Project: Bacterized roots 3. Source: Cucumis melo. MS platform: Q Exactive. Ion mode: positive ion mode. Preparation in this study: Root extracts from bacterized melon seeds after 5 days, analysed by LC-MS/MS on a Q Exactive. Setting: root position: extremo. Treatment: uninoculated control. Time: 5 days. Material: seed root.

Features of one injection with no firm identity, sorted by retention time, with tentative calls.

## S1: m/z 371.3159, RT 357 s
101.060 48 C5H9O2+
111.044 66 C6H7O2+
129.055 100 C6H9O3+
147.065 87 C6H11O4+
331.956 4
Result: Likely Di(2-ethylhexyl) adipate, CCCCC(CC)COC(=O)CCCCC(=O)OCC(CC)CCCC (C22H42O4, [M+H]+). Likely class: Fatty Acyls. Confidence 0.71.
Ranked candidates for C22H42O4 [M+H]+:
- Di(2-ethylhexyl) adipate, CCCCC(CC)COC(=O)CCCCC(=O)OCC(CC)CCCC (0.71)
- bis(2,2,4-trimethylpentyl) hexanedioate, CC(C)CC(C)(C)COC(=O)CCCCC(=O)OCC(C)(C)CC(C)C (0.05)
- Dioctyl adipate, CCCCCCCCOC(=O)CCCCC(=O)OCCCCCCCC (0.04)
- none of these (0.20)

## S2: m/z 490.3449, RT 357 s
116.991 4
146.066 4
181.955 4
249.068 6 C13H14O3P+
305.130 34 C17H22O3P+
361.193 100 C21H30O3P+
378.190 9
417.256 45 C25H38O3P+
429.249 5
473.316 34
Result: Ion formula probably C29H49NO3P+. Confidence 0.78.
Ranked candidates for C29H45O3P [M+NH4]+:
- bis(2,4-ditert-butylphenyl) methyl phosphite, COP(Oc1ccc(C(C)(C)C)cc1C(C)(C)C)Oc1ccc(C(C)(C)C)cc1C(C)(C)C (0.30)
- CC(C)(C)c1ccc(OP(C)(=O)Oc2ccc(C(C)(C)C)cc2C(C)(C)C)c(C(C)(C)C)c1 (0.11)
- none of these (0.59)

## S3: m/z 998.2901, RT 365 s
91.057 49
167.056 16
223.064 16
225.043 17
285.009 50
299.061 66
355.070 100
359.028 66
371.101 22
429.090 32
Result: Likely siloxane background ion. Confidence 0.95.

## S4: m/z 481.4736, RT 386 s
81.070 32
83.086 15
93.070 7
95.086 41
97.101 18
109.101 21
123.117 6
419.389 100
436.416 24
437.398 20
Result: Losses from the precursor: C2H7N to 436.416. Ranked ion formulas (unconfirmed): C30H61N2O2+ (score 0.55, explains 64%). If right, neutral C30H60N2O2, [M+H]+. Assuming C30H61N2O2+: peaks explained: 436.416 C28H54NO2+, 123.117 C9H15+, 109.101 C8H13+, 97.101 C7H13+, 95.086 C7H11+, 93.070 C7H9+, 83.086 C6H11+, 81.070 C6H9+.

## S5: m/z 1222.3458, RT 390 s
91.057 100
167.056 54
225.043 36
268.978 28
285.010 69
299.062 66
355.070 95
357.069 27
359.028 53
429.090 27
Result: Likely siloxane background ion. Confidence 0.95.

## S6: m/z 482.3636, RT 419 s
77.030 4
107.086 8 C8H11+
121.102 5 C9H13+
210.149 43 C12H20NO2+
253.195 8 C19H25+
267.151 4
271.206 26 C19H27O+
278.961 4
303.164 4
482.363 100 C31H48NO3+ precursor
Result: Ion formula probably C31H48NO3+. Confidence 0.64.
Ranked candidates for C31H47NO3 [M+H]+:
- CC12CCC(=O)CC1CCC1C2CCC2(C)C(OCC(=O)NC34CC5CC(CC(C5)C3)C4)CCC12 (in silico) (0.12)
- none of these (0.88)

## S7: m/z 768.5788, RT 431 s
81.070 3
85.065 3
91.054 13 C7H7+
95.086 3
133.101 100 C10H13+
149.095 3
153.091 28 C9H13O2+
171.102 13 C9H15O3+
409.332 3
427.339 6
Result: C47H78NO7+; most likely C47H74O7 as [M+NH4]+. No structure assigned. Confidence 0.79.
Ranked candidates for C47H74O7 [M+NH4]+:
- CCCCCCCCCCCCCCCCCC(=O)OCC(O)C1OC(c2ccc(CCC)cc2)OC2C(CCC)OC(c3ccc(CCC)cc3)OC12 (in silico) (0.08)
- CCCCCCCCCCCCCCCCCC(=O)OC(CO)C1OC(c2ccc(CCC)cc2)OC2C(CCC)OC(c3ccc(CCC)cc3)OC12 (in silico) (0.05)
- none of these (0.87)

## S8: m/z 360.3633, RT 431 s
79.914 1
91.054 47 C7H7+
136.112 2 C9H14N+
138.942 1
216.874 2
268.300 29 C18H38N+
360.363 100 C25H46N+ precursor
Result: Tentatively Cetalkonium, CCCCCCCCCCCCCCCC[N+](C)(C)Cc1ccccc1 or a related isomer (C25H46N, [M]+). Confidence 0.68.
Ranked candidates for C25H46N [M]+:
- Cetalkonium, CCCCCCCCCCCCCCCC[N+](C)(C)Cc1ccccc1 (0.68)
- none of these (0.32)

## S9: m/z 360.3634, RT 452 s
91.054 41 C7H7+
106.079 1
106.114 1
136.112 3 C9H14N+
220.969 1
224.044 1
268.300 27 C18H38N+
342.848 1
360.363 100 C25H46N+ precursor
Result: Tentatively Cetalkonium, CCCCCCCCCCCCCCCC[N+](C)(C)Cc1ccccc1 or a related isomer (C25H46N, [M]+). Likely class: Benzene and substituted derivatives. Confidence 0.68.
Ranked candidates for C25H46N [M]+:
- Cetalkonium, CCCCCCCCCCCCCCCC[N+](C)(C)Cc1ccccc1 (0.68)
- none of these (0.32)

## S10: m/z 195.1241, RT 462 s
89.060 14
95.061 12 C5H7N2+
111.092 11 C6H11N2+
124.087 26 C6H10N3+
135.092 16 C8H11N2+
136.049 16
136.087 62 C7H10N3+
153.114 17 C7H13N4+
178.097 11 C9H12N3O+
195.124 100 C9H15N4O+ precursor
Result: Ion formula probably C9H15N4O+. This spectrum alone may not be enough to confirm it. Confidence 0.81.

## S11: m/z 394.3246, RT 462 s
91.054 61 C7H7+
125.015 1
266.284 19 C18H36N+
268.300 8 C18H38N+
302.261 13 C18H37ClN+
358.347 41 C25H44N+
394.324 100 C25H45ClN+ precursor
Result: Ion formula probably C25H45ClN+. Confidence 0.60.

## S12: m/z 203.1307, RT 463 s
111.969 3
121.076 3 C7H9N2+
129.980 2
145.077 2 C9H9N2+
161.108 2 C10H13N2+
162.103 10 C9H12N3+
163.087 2
163.110 1
186.103 11 C11H12N3+
203.130 100 C11H15N4+ precursor
Result: Ion formula probably C11H15N4+. Confidence 0.84.

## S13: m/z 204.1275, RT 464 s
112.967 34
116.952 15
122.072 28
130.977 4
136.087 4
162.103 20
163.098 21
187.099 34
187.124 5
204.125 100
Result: Unassigned.
